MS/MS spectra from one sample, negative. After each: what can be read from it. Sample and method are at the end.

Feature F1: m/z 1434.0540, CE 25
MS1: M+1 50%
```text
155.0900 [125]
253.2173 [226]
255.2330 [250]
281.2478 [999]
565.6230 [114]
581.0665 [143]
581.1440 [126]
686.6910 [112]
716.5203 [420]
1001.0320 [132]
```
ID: Tentatively the lipid PE 34:1 (C39H76NO8P, [2M-H]-). Another ion of the same compound would help confirm this. Estimated probability 0.51. RT = 9.8 min.
Annotated peaks: 253.2173 C16H29O2-; 255.2330 C16H31O2-; 281.2478 C18H33O2-

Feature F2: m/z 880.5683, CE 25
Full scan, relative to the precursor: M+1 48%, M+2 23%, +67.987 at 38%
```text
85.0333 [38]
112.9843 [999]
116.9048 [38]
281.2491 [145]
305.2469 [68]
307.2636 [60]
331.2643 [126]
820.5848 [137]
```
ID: Tentative composition C46H84NNaO11P-. Another ion of the same compound would help confirm this. RT = 9.1 min

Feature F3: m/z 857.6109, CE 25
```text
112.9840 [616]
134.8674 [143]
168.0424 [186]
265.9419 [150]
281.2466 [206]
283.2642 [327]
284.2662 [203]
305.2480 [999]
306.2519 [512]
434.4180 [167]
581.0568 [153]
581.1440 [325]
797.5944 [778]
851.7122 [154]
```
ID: Composition C47H87NO10P-; not identified further. The selected precursor is its M+1 isotope peak. RT = 10.3 min

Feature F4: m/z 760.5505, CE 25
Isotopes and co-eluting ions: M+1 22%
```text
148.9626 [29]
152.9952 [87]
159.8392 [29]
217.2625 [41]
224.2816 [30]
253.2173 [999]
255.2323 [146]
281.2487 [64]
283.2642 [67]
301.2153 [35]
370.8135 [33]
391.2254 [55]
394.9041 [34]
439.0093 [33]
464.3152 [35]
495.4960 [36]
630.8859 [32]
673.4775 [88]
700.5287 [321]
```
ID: Ion C41H79NO9P-, likely [M+HCOO]- of C40H78NO7P; structure open. Estimated probability 0.87. RT = 9.0 min.
Annotated peaks: 152.9952 C3H6O5P-; 253.2173 C16H29O2-; 255.2323 C16H31O2-; 281.2487 C18H33O2-; 283.2642 C18H35O2-; 391.2254 C19H36O6P-; 700.5287 C39H75NO7P- (loss of C2H4O2)

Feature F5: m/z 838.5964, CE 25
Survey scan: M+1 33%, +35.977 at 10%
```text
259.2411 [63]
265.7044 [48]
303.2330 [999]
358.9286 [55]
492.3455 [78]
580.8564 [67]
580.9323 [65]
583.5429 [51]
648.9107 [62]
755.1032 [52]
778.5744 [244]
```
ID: Ion C47H85NO9P-, likely [M+HCOO]- of C46H84NO7P; structure open. Likely class: Glycerophospholipids. Estimated probability 0.90. RT = 10.0 min.
Annotated peaks: 303.2330 C20H31O2-; 492.3455 C25H51NO6P-; 778.5744 C45H81NO7P- (loss of C2H4O2)

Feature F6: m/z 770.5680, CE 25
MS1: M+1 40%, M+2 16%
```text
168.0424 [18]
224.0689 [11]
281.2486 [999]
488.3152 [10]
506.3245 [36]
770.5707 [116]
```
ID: Ion C43H81NO8P-, likely [M-H]- of C43H82NO8P; structure open. Likely class: Glycerophospholipids. Estimated probability 0.97. RT = 9.5 min.
Annotated peaks: 281.2486 C18H33O2-; 770.5707 precursor
Chance of each structure for C43H82NO8P [M-H]-: PE-NMe2(18:1(11Z)/18:1(9Z)), CCCCCCC=CCCCCCCCCCC(=O)OCC(COP(=O)(O)OCCN(C)C)OC(=O)CCCCCCCC=CCCCCCCCC (0.11); not listed (0.89)

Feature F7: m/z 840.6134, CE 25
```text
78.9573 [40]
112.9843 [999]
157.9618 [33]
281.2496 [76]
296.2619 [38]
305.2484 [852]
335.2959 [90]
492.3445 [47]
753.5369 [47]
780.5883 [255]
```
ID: Tentative composition C47H87NO9P-. This spectrum alone may not be enough to confirm it. The spectrum may be mixed. RT = 9.7 min

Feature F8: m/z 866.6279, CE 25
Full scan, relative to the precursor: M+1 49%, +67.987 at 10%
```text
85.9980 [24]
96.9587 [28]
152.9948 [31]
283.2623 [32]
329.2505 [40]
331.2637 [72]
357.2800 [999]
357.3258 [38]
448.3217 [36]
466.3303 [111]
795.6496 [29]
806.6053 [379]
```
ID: Tentatively the lipid PC O-40:5 (C48H88NO7P, [M+HCOO]-). Estimated probability 0.64. RT = 10.1 min.
Annotated peaks: 331.2637 C22H35O2-; 357.2800 C24H37O2-; 466.3303 C23H49NO6P-; 806.6053 C47H85NO7P- (loss of C2H4O2)

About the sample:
Sample origin: Homo sapiens
Mass spectrometer: Thermo Q Exactive Orbitrap
Genotype: STBD1 knockdown (shSTBD1)
Material: renal cancer cells
Extract: methanol-chloroform lipid extraction
Method: negative ion mode
Strain: RCC4
Medium: DMEM with 10% fetal bovine serum
Project: Targeted Lipidomic Profiling of STBD1 Knockdown in Clear Cell Renal Carcinoma Cells
